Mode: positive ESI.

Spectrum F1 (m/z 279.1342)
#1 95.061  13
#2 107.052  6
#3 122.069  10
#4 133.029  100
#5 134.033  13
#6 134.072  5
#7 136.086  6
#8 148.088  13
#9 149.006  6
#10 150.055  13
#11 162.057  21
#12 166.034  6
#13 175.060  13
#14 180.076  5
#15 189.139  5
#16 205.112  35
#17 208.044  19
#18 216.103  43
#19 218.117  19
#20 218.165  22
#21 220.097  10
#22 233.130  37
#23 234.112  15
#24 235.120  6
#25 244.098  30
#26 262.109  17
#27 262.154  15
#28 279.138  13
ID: Tentative composition C14H19N2O4+. Confidence 0.70. Retention time: 3.8 min.
Assigned peaks: 279.138 = C14H19N2O4+ precursor | 262.109 = C14H16NO4+ loss of NH3 | 244.098 = C14H14NO3+ loss of H2O + NH3 | 234.112 = C13H16NO3+ loss of CH3NO | 220.097 = C12H14NO3+ loss of C2H5NO | 218.117 = C13H16NO2+ loss of CH3NO2 | 216.103 = C13H14NO2+ loss of CH5NO2 | 189.139 = C12H17N2+ loss of C2H2O4 | 150.055 = C8H8NO2+ loss of C6H11NO2 | 148.088 = C10H12O+• | 133.029 = C8H5O2+ loss of C6H14N2O2 | 95.061 = C5H7N2+ loss of C9H12O4

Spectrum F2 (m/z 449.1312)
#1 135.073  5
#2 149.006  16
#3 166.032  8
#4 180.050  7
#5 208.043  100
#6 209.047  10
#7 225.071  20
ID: [M+H]+ of C22H25ClN2O4S; best candidate, uncertain: CC(=O)N1CCc2cc(S(=O)(=O)C(C)CC(=O)NCCc3ccc(Cl)cc3)ccc21. Confidence 0.61. Retention time: 1.6 min.
Assigned peaks: 225.071 = C9H18ClO2S+ | 208.043 = C10H10NO2S+ | 166.032 = C8H8NOS+ | 149.006 = C8H5OS+
Candidates for C22H25ClN2O4S [M+H]+, with the chance of each: CC(=O)N1CCc2cc(S(=O)(=O)C(C)CC(=O)NCCc3ccc(Cl)cc3)ccc21, p=0.61 | something else, p=0.39

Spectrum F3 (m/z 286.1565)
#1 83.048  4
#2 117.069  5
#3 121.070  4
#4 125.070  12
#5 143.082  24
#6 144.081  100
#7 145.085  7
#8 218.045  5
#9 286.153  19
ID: Candidate ion formulas, none certain: C16H20N3O2+, score 0.22. Retention time: 3.4 min.

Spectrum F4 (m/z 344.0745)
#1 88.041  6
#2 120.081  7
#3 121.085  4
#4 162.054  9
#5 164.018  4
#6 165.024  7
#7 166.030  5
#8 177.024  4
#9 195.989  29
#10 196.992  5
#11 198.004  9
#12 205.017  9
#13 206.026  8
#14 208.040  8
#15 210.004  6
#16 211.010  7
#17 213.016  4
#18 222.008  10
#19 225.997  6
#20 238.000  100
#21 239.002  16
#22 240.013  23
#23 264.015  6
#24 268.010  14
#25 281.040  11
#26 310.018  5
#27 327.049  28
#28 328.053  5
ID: Tentative composition C13H18N3O4S2+. Confidence 0.52. Retention time: 1.0 min.
Assigned peaks: 327.049 = C13H15N2O4S2+ loss of NH3 | 268.010 = C11H10NO3S2+ loss of C2H8N2O | 264.015 = C12H10NO2S2+ loss of CH8N2O2 | 238.000 = C10H8NO2S2+ loss of C3H10N2O2 | 211.010 = C6H11O4S2+ loss of C7H7N3 | 210.004 = C9H8NOS2+ loss of C4H10N2O3 | 198.004 = C8H8NOS2+ loss of C5H10N2O3 | 195.989 = C8H6NOS2+ loss of C5H12N2O3 | 162.054 = C9H8NO2+ loss of C4H10N2O2S2 | 120.081 = C8H10N+

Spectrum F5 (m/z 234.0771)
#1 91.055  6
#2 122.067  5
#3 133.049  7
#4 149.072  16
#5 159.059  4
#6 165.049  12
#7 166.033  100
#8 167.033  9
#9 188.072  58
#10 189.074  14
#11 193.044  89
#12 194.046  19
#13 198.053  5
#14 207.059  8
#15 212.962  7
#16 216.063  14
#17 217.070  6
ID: Mass differences fit CH2O2 to 188.072. By mass alone: 91.055 C7H7+. Retention time: 3.1 min.

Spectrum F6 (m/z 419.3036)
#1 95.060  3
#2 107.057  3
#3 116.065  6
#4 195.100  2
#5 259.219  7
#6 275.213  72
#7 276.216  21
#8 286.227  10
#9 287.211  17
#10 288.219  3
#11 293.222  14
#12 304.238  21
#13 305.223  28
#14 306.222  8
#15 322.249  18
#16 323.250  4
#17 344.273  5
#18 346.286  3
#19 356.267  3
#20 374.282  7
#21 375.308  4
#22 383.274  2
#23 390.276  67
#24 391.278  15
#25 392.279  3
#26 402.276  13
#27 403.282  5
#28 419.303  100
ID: Candidate ion formulas, none certain: C23H39N4O3+, score 0.73. Top candidate: [M+H]+ of C23H38N4O3. If C23H39N4O3+: assigned ions: 402.276 C23H36N3O3+, 390.276 C22H36N3O3+, 374.282 C22H36N3O2+, 346.286 C21H36N3O+, 322.249 C18H32N3O2+, 306.222 C22H28N+, 305.223 C18H29N2O2+, 304.238 C18H30N3O+, 293.222 C17H29N2O2+, 287.211 C18H27N2O+, 286.227 C18H28N3+, 275.213 C17H27N2O+, 259.219 C17H27N2+. Retention time: 3.9 min.

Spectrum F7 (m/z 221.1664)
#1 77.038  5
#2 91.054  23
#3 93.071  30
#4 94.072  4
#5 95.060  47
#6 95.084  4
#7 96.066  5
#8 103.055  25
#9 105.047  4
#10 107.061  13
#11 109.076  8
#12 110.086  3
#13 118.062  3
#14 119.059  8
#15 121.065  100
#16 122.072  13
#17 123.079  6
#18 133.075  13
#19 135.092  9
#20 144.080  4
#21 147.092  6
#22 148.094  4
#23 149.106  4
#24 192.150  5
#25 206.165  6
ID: By mass alone: 147.092 C9H11N2+, 135.092 C8H11N2+, 109.076 C6H9N2+, 107.061 C6H7N2+, 103.055 C8H7+, 93.071 C7H9+, 91.054 C7H7+. Commonly read as 91.054 (benzyl or tropylium), though other structures fit. Retention time: 4.0 min.

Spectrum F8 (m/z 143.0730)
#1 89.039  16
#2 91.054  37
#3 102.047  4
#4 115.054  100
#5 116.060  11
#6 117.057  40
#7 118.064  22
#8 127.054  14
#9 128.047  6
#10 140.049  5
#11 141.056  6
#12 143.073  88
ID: By mass alone: 127.054 C10H7+, 115.054 C9H7+, 89.039 C7H5+. Retention time: 1.8 min.

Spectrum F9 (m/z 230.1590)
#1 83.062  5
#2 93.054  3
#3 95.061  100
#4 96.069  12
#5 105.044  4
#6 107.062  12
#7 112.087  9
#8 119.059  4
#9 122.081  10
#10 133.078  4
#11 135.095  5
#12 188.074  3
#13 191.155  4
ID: By mass alone: 112.087 C5H10N3+. Retention time: 3.1 min.

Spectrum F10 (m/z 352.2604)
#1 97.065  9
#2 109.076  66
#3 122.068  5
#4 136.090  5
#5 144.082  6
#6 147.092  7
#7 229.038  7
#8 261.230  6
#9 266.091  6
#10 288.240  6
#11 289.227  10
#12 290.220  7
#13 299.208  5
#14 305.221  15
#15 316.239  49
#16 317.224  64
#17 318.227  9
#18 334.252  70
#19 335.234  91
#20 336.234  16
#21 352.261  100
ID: Tentative composition C19H34N3O3+. Confidence 0.80. Retention time: 3.9 min.
Assigned peaks: 352.261 = C19H34N3O3+ precursor | 335.234 = C19H31N2O3+ loss of NH3 | 317.224 = C19H29N2O2+ loss of H2O + NH3 | 316.239 = C19H30N3O+ loss of 2 H2O | 289.227 = C18H29N2O+ loss of CH5NO2 | 147.092 = C9H11N2+ | 109.076 = C6H9N2+ | 97.065 = C6H9O+

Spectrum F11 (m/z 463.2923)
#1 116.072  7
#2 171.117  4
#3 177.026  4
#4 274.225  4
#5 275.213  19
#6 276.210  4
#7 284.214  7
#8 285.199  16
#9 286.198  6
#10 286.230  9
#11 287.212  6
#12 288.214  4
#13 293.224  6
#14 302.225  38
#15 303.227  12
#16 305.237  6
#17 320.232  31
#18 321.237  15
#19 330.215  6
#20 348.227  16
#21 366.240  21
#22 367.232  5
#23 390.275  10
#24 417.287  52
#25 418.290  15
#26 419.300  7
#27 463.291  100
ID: Mass differences fit CH2O2 to 417.287. By mass alone: 171.117 C13H15+. Retention time: 4.0 min.

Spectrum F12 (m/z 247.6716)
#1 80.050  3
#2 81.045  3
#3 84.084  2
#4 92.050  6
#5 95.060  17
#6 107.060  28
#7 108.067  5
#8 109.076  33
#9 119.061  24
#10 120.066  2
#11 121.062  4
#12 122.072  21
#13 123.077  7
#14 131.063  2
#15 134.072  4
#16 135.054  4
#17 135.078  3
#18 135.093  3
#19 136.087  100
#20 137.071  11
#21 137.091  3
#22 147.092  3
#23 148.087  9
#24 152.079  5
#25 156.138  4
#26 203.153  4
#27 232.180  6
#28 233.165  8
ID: No annotation. Retention time: 3.3 min.

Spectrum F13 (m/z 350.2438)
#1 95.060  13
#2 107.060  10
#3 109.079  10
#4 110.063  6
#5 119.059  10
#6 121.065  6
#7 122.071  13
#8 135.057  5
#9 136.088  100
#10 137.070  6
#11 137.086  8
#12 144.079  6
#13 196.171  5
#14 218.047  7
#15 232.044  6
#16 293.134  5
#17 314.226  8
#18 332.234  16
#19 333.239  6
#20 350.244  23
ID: Mass differences fit H2O to 332.234. Candidate ion formulas, none certain: C19H32N3O3+, score 0.83. Top candidate: [M+H]+ of C19H31N3O3. If C19H32N3O3+: peaks explained: 332.234 C19H30N3O2+, 137.070 C7H9N2O+, 122.071 C6H8N3+, 121.065 C8H9O+, 107.060 C6H7N2+, 95.060 C5H7N2+. Retention time: 4.0 min.

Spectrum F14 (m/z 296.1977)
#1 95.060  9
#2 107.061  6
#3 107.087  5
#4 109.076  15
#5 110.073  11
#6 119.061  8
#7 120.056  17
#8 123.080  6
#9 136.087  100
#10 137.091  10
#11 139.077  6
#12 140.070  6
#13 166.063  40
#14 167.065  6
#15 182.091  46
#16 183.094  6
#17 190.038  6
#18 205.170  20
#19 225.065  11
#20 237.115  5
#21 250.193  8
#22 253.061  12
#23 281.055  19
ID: Tentative composition C15H26N3O3+. This ion alone may not settle the call. Confidence 0.79. Retention time: 3.2 min.
Assigned peaks: 205.170 = C13H21N2+ loss of C2H5NO3 | 166.063 = C9H10O3+• | 140.070 = C7H10NO2+ loss of C8H16N2O | 136.087 = C7H10N3+ loss of C8H16O3 | 123.080 = C8H11O+ loss of C7H15N3O2 | 120.056 = C6H6N3+ loss of C9H20O3 | 119.061 = C7H7N2+ loss of C8H19NO3 | 109.076 = C6H9N2+ loss of C9H17NO3 | 107.087 = C8H11+ loss of C7H15N3O3 | 107.061 = C6H7N2+ loss of C9H19NO3 | 95.060 = C5H7N2+

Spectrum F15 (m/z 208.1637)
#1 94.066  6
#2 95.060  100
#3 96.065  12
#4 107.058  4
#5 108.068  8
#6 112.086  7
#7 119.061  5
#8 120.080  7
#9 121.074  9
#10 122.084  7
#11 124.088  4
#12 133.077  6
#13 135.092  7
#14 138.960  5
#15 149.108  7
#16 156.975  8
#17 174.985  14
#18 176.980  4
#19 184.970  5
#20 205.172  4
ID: Unassigned. Retention time: 3.0 min.

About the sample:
MS platform: maXis
Preparation in this study: Fatty acids chemically coupled to amines; crude mixtures analysed by LC-MS/MS on a Bruker maXis Q-ToF in positive mode, Kinetex polar C18 column, water/acetonitrile with 0.1% formic acid gradient.
Material: synthetic N-acyl amide mixture from C22:2 fatty acid
Run type: standard
Method: LC-MS/MS positive mode, maXis Q-ToF
Data set: Synthetic mixtures of acyl amides
